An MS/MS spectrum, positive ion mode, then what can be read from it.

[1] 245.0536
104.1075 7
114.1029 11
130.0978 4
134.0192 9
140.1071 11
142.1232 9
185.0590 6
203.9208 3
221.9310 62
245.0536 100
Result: No annotation. tR 0.6 min.

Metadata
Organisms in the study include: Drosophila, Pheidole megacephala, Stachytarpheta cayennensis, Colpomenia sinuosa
Acquired on: Q Exactive
Latitude and longitude as deposited: 21.62 N, 158.02 W
Extract: methanol-water (4:1)
Material: insect
Method: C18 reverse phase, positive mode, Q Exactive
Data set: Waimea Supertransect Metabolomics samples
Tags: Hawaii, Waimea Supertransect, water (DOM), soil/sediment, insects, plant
